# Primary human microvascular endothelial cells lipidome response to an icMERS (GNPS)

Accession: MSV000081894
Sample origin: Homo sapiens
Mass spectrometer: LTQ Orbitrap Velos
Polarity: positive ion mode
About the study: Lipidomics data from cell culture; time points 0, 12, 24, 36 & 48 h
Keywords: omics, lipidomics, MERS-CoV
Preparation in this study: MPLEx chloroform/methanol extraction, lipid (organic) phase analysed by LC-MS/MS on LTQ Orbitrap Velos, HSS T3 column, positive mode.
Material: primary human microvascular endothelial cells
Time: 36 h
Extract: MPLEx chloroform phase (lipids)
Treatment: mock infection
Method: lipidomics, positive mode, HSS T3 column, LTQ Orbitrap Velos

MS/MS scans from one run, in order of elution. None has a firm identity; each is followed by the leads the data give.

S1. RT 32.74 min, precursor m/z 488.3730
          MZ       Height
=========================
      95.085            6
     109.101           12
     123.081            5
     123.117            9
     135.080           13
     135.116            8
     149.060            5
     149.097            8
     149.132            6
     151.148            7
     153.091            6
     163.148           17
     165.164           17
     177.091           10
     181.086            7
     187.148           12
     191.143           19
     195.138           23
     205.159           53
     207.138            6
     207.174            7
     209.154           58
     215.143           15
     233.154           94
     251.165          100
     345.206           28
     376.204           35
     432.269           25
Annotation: Low-mass fragments fit 165.164 C12H21+, 163.148 C12H19+, 151.148 C11H19+, 149.132 C11H17+, 149.097 C10H13O+, 135.116 C10H15+, 123.117 C9H15+, 123.081 C8H11O+, 109.101 C8H13+, 95.085 C7H11+. No confident formula. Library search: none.

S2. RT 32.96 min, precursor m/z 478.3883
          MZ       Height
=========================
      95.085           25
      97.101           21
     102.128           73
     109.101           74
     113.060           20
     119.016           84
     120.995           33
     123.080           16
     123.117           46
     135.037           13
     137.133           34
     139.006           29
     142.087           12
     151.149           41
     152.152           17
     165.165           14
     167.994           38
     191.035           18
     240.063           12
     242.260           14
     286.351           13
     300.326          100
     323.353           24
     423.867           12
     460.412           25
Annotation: Low-mass fragments fit 151.149 C11H19+, 142.087 C7H12NO2+, 137.133 C10H17+, 123.117 C9H15+, 113.060 C6H9O2+, 109.101 C8H13+, 102.128 C6H16N+, 97.101 C7H13+, 95.085 C7H11+. No confident formula. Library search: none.

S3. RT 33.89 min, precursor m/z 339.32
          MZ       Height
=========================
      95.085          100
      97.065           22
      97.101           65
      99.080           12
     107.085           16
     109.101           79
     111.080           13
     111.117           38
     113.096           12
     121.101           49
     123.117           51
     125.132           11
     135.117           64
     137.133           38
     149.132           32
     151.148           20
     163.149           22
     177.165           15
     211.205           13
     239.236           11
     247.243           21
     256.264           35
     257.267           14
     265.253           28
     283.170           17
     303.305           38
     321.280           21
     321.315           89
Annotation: Low-mass fragments fit 137.133 C10H17+, 135.117 C10H15+, 125.132 C9H17+, 123.117 C9H15+, 121.101 C9H13+, 111.117 C8H15+, 109.101 C8H13+, 107.085 C8H11+, 97.101 C7H13+, 95.085 C7H11+. No confident formula. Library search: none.

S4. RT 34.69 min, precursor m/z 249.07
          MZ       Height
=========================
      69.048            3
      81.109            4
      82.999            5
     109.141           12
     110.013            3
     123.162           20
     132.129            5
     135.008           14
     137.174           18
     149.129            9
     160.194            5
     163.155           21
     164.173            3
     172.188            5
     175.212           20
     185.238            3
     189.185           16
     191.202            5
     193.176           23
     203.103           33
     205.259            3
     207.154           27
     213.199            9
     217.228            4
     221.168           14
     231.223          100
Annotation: No confident formula. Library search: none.

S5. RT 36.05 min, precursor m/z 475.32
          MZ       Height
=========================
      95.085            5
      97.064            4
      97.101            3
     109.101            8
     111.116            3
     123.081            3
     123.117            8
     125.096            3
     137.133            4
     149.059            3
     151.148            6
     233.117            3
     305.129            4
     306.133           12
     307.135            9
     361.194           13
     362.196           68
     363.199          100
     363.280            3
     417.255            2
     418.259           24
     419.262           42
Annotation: Low-mass fragments fit 151.148 C11H19+, 123.117 C9H15+, 109.101 C8H13+. No confident formula. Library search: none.

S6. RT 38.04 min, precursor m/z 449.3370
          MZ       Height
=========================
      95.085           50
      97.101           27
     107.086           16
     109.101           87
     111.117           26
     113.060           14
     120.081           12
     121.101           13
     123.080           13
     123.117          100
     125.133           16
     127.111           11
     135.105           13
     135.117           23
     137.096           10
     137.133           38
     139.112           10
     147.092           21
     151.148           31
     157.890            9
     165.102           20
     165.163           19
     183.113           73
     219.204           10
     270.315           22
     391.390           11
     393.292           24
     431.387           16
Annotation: Low-mass fragments fit 165.163 C12H21+, 151.148 C11H19+, 147.092 C9H11N2+, 139.112 C9H15O+, 137.133 C10H17+, 137.096 C9H13O+, 135.117 C10H15+, 125.133 C9H17+, 123.117 C9H15+, 121.101 C9H13+, 120.081 C8H10N+, 113.060 C6H9O2+, 111.117 C8H15+, 109.101 C8H13+, 107.086 C8H11+, 97.101 C7H13+, 95.085 C7H11+. No confident formula. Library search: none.

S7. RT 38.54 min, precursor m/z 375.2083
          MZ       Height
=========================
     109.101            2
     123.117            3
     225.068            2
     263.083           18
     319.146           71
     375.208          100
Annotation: No confident formula. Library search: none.

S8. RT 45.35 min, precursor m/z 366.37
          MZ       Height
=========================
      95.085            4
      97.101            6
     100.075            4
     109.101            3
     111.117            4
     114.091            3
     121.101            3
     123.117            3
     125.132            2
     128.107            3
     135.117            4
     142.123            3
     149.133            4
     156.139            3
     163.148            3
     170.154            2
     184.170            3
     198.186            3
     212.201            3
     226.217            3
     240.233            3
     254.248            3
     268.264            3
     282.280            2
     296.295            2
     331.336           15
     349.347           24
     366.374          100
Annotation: Low-mass fragments fit 163.148 C12H19+, 156.139 C9H18NO+, 149.133 C11H17+, 135.117 C10H15+, 128.107 C7H14NO+, 125.132 C9H17+, 123.117 C9H15+, 121.101 C9H13+, 111.117 C8H15+, 109.101 C8H13+, 97.101 C7H13+, 95.085 C7H11+. No confident formula. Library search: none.

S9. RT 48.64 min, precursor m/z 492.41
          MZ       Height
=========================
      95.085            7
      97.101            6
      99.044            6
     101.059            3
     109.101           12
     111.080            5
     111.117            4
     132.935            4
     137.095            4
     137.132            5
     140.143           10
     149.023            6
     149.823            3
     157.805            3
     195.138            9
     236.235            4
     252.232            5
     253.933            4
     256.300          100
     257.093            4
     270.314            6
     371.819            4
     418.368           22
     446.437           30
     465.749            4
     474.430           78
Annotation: Low-mass fragments fit 140.143 C9H18N+, 137.132 C10H17+, 109.101 C8H13+, 97.101 C7H13+, 95.085 C7H11+. No confident formula. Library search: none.

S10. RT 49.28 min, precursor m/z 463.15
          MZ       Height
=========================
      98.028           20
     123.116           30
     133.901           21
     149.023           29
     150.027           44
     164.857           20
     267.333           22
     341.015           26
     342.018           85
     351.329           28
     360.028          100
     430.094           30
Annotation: Low-mass fragments fit 123.116 C9H15+. No confident formula. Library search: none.

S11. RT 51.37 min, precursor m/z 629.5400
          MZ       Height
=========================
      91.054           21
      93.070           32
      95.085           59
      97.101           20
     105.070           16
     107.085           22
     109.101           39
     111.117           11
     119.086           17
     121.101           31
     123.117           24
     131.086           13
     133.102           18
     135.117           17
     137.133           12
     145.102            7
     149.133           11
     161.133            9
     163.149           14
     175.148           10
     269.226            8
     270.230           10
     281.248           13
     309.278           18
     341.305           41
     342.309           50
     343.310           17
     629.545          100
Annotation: Low-mass fragments fit 163.149 C12H19+, 161.133 C12H17+, 149.133 C11H17+, 145.102 C11H13+, 137.133 C10H17+, 135.117 C10H15+, 133.102 C10H13+, 131.086 C10H11+, 123.117 C9H15+, 121.101 C9H13+, 119.086 C9H11+, 111.117 C8H15+, 109.101 C8H13+, 107.085 C8H11+, 105.070 C8H9+, 97.101 C7H13+, 95.085 C7H11+, 93.070 C7H9+, 91.054 C7H7+. No confident formula. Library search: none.

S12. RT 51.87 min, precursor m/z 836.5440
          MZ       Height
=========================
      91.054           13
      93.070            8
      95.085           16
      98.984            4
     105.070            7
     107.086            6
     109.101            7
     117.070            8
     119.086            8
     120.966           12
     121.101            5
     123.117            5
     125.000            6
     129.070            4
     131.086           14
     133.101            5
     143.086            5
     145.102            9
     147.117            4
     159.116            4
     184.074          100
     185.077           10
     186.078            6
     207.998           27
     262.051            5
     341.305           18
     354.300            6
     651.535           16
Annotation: Low-mass fragments fit 145.102 C11H13+, 131.086 C10H11+, 123.117 C9H15+, 119.086 C9H11+, 117.070 C9H9+, 109.101 C8H13+, 107.086 C8H11+, 105.070 C8H9+, 95.085 C7H11+, 93.070 C7H9+, 91.054 C7H7+. No confident formula. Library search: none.

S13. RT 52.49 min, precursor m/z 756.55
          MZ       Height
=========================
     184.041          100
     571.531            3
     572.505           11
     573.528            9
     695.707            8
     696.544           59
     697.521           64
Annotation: No confident formula. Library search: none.

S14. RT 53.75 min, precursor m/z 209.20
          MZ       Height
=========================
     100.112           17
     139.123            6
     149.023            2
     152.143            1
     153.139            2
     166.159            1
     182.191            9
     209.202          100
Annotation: Low-mass fragments fit 153.139 C9H17N2+, 139.123 C8H15N2+, 100.112 C6H14N+. No confident formula. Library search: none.

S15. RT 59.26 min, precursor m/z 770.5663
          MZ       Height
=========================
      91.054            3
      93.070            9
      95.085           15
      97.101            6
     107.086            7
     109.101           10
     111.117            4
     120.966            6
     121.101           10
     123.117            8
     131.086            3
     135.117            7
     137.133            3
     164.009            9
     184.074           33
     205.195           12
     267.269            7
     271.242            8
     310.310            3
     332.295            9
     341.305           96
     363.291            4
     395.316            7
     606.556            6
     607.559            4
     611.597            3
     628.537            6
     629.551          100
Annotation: Low-mass fragments fit 135.117 C10H15+, 123.117 C9H15+, 121.101 C9H13+, 109.101 C8H13+, 107.086 C8H11+, 97.101 C7H13+, 95.085 C7H11+, 93.070 C7H9+. No confident formula. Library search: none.

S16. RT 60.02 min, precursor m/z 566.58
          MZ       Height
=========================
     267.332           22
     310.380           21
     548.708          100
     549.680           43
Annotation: Likely inorganic or metal-containing ion. Confidence 0.65.

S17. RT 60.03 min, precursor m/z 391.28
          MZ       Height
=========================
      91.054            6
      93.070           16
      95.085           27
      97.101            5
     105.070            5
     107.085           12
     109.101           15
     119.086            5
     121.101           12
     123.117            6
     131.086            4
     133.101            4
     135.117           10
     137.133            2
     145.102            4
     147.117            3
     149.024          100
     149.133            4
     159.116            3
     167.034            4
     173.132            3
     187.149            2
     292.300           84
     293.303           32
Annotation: Low-mass fragments fit 135.117 C10H15+, 123.117 C9H15+, 121.101 C9H13+, 119.086 C9H11+, 109.101 C8H13+, 107.085 C8H11+, 105.070 C8H9+, 97.101 C7H13+, 95.085 C7H11+, 93.070 C7H9+, 91.054 C7H7+. No confident formula. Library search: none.

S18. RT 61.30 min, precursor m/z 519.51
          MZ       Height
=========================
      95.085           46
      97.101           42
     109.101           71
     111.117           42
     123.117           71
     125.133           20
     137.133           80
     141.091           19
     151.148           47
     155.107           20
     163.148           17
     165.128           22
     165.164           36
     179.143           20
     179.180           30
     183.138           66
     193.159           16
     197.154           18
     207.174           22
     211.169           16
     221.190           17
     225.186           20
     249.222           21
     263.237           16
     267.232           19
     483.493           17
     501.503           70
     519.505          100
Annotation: Low-mass fragments fit 165.164 C12H21+, 163.148 C12H19+, 155.107 C9H15O2+, 151.148 C11H19+, 141.091 C8H13O2+, 137.133 C10H17+, 125.133 C9H17+, 123.117 C9H15+, 111.117 C8H15+, 109.101 C8H13+, 97.101 C7H13+, 95.085 C7H11+. No confident formula. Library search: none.

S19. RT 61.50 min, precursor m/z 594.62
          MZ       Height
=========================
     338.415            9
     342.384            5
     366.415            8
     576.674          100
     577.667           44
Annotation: Likely inorganic or metal-containing ion. Confidence 0.65.
